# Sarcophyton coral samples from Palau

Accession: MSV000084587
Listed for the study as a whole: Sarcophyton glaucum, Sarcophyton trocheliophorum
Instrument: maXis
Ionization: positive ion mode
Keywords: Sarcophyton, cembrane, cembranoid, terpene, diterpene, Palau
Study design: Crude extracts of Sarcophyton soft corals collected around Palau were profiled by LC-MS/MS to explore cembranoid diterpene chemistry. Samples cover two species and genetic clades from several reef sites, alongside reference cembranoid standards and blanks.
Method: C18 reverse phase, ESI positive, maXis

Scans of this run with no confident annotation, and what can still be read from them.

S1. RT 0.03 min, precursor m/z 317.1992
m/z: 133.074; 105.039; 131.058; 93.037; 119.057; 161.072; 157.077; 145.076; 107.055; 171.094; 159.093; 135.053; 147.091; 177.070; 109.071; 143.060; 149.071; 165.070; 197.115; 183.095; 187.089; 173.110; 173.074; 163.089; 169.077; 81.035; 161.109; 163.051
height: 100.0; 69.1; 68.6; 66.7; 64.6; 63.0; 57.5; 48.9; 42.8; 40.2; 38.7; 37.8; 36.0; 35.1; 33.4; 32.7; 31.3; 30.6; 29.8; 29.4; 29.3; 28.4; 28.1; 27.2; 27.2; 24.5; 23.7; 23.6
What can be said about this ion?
By mass alone: 145.076 C9H9N2+.

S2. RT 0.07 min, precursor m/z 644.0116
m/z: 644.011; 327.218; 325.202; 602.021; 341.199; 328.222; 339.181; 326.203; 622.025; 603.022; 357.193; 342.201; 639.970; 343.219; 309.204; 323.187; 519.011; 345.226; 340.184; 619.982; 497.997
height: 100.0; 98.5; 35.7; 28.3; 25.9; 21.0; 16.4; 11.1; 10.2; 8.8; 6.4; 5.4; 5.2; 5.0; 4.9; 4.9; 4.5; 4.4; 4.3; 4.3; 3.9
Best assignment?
Reads as inorganic or metal-containing ion. A better scan would help confirm this. (p = 0.77)

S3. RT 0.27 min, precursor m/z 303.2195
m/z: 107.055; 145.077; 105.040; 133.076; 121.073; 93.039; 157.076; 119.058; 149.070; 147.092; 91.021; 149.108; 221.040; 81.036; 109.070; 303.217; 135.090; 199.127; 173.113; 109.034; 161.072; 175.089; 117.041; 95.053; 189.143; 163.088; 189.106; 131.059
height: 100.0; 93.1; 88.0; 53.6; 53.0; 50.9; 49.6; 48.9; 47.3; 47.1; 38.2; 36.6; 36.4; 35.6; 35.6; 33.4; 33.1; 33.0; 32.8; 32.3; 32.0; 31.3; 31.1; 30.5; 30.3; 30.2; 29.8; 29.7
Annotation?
By mass alone: 157.076 C10H9N2+, 147.092 C9H11N2+, 133.076 C8H9N2+.

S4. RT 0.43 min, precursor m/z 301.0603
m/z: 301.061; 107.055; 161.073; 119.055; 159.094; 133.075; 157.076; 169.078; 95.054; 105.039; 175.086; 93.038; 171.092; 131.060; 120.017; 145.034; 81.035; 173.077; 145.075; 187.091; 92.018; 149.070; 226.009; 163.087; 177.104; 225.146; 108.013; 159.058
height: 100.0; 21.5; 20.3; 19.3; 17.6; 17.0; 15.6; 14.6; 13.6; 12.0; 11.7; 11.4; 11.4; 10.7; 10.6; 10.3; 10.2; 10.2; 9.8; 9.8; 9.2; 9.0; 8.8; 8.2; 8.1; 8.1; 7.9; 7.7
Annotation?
By mass alone: 157.076 C10H9N2+.

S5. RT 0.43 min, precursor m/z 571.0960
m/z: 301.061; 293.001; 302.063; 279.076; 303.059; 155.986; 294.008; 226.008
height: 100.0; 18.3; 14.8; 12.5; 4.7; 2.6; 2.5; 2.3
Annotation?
Ranked ion formulas (unconfirmed): C25H23N4O8S2+ (score 0.08, explains 100%).

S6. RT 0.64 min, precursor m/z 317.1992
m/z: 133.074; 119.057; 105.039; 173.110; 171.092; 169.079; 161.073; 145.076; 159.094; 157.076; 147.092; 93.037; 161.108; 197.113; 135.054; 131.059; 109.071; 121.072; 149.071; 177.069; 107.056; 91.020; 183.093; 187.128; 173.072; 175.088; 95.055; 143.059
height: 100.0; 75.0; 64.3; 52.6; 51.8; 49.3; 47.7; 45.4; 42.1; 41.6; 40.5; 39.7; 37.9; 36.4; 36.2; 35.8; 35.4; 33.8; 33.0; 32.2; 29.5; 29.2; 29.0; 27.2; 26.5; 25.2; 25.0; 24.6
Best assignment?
By mass alone: 171.092 C11H11N2+, 157.076 C10H9N2+, 147.092 C9H11N2+, 145.076 C9H9N2+.

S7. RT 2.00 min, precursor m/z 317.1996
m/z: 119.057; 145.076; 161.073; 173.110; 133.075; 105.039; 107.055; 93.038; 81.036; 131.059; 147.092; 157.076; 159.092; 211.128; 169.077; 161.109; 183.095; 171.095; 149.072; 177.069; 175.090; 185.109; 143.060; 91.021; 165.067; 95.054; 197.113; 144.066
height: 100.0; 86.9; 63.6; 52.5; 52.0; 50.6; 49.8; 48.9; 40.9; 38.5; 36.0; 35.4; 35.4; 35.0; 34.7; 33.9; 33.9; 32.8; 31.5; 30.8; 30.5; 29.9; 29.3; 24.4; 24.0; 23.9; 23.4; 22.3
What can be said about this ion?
By mass alone: 157.076 C10H9N2+, 145.076 C9H9N2+, 143.060 C9H7N2+.

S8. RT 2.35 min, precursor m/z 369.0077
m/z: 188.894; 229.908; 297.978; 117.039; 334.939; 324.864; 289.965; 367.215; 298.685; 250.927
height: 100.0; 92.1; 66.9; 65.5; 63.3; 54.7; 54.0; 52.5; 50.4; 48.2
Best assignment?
Reads as inorganic or metal-containing ion. (p = 0.65)

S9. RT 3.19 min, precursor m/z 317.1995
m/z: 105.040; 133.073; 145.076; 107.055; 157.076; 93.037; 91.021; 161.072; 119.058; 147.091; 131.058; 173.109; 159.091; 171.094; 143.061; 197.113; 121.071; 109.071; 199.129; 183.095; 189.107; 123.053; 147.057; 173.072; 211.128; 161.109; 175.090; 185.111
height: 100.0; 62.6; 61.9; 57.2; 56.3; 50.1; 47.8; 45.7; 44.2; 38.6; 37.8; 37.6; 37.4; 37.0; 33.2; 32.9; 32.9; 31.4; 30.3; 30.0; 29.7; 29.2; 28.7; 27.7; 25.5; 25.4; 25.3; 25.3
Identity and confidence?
By mass alone: 157.076 C10H9N2+, 147.091 C9H11N2+, 145.076 C9H9N2+, 143.061 C9H7N2+.

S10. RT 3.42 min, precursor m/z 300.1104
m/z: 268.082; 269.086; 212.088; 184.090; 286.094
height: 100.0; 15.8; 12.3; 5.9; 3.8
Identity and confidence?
Unknown.

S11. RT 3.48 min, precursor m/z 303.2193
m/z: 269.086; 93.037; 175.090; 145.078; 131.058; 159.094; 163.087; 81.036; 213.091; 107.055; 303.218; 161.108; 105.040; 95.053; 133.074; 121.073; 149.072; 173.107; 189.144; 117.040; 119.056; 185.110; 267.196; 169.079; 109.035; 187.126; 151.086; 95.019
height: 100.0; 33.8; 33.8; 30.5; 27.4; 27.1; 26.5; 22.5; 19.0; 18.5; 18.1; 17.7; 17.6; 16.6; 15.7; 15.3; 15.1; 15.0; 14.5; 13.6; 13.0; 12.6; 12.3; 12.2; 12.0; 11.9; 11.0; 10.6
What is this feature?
Precursor loses 2 H2O to 267.196. By mass alone: 173.107 C11H13N2+.

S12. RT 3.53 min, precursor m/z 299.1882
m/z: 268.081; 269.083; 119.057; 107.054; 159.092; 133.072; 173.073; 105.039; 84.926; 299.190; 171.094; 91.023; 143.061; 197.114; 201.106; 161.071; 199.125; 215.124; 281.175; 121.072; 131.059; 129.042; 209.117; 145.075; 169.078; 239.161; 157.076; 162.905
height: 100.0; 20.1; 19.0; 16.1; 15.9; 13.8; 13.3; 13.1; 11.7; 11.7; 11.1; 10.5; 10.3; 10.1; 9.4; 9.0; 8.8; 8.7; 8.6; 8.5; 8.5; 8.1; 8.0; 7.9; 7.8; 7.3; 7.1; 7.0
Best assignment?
By mass alone: 159.092 C10H11N2+, 157.076 C10H9N2+, 143.061 C9H7N2+. Often a marker: 159.092 (tryptophan immonium); isomers are possible.

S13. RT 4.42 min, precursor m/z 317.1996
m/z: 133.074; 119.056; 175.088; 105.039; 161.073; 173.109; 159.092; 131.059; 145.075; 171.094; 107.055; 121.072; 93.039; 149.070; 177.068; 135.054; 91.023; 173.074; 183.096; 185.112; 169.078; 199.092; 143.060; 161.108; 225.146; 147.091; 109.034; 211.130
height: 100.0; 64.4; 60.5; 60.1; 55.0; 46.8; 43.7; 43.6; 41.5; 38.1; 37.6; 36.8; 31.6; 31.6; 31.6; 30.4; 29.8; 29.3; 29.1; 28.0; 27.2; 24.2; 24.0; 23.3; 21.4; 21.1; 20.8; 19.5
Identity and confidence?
By mass alone: 161.108 C10H13N2+, 159.092 C10H11N2+, 147.091 C9H11N2+, 143.060 C9H7N2+. Often a marker: 159.092 (tryptophan immonium); isomers are possible.

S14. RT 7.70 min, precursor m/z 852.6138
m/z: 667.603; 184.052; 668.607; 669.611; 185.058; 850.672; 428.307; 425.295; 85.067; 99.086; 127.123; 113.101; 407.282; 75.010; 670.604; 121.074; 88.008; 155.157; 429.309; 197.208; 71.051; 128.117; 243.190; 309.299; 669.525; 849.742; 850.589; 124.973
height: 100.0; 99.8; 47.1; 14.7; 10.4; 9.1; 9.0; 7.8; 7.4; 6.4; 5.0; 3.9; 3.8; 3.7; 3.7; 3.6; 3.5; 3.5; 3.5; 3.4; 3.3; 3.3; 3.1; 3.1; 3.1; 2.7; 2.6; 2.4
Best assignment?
Tentative composition C48H87NO9P+. (p = 0.52).
Assigned peaks: m/z 667.603 C45H79O3+ loss of C3H8NO6P

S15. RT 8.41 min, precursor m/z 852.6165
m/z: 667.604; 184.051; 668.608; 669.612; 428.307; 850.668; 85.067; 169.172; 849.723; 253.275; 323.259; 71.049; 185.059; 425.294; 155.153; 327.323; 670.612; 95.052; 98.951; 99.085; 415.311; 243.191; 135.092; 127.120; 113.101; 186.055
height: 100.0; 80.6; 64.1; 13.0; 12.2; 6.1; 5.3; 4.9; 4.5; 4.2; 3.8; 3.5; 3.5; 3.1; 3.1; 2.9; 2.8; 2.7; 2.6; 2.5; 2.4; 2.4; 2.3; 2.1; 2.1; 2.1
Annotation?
Tentative composition C48H87NO9P+. (p = 0.52).
Assigned peaks: m/z 667.604 C45H79O3+ loss of C3H8NO6P; m/z 668.608 C41H83NO3P+ loss of C7H4O6

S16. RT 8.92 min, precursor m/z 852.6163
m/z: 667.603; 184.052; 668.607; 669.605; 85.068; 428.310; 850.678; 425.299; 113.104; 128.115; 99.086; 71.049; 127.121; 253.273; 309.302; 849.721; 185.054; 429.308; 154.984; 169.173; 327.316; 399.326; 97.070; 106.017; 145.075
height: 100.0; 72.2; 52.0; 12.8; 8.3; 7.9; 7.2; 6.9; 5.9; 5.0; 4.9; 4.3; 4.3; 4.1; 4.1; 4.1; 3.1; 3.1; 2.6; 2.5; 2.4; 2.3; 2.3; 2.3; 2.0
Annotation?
Tentative composition C48H87NO9P+. (p = 0.52).
Assigned peaks: m/z 71.049 C4H7O+; m/z 667.603 C45H79O3+ loss of C3H8NO6P

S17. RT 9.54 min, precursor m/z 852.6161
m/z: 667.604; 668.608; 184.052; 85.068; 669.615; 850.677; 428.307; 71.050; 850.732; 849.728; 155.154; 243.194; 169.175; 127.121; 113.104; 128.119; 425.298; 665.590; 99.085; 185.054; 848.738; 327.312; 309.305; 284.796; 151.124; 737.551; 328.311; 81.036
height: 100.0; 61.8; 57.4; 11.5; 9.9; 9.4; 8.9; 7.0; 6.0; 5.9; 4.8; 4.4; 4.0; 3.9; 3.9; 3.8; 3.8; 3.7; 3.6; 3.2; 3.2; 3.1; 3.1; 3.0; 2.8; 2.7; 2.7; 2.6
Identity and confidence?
Tentative composition C48H87NO9P+. (p = 0.52).
Assigned peaks: m/z 71.050 C4H7O+; m/z 667.604 C45H79O3+ loss of C3H8NO6P; m/z 668.608 C45H80O3+•

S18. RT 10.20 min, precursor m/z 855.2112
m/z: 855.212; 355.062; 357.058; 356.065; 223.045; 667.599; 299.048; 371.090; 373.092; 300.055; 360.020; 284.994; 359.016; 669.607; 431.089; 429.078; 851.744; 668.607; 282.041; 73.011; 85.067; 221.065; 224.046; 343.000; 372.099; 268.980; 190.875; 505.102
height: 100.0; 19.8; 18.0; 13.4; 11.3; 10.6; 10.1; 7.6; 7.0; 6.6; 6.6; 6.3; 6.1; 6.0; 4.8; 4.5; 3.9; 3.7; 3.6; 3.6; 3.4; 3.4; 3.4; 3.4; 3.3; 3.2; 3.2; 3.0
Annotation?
Tentative composition C42H40NaO18+. A better scan would help confirm this. (p = 0.85).
Assigned peaks: m/z 221.065 C8H13O7+; m/z 223.045 C7H11O8+; m/z 284.994 C3H9O15+; m/z 356.065 C20H13NaO5+•; m/z 357.058 C16H14NaO8+; m/z 372.099 C23H16O5+•; m/z 373.092 C19H17O8+; m/z 429.078 C19H18NaO10+; m/z 855.212 C42H40NaO18+ (precursor)

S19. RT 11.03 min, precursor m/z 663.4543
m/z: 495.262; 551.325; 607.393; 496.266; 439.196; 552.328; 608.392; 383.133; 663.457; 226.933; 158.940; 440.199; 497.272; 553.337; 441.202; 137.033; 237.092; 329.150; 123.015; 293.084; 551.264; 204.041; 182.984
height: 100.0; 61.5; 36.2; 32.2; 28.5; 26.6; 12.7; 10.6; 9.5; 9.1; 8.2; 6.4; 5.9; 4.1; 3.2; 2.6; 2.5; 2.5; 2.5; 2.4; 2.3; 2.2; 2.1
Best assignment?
The ion is C42H64O4P+. A better scan would help confirm this.
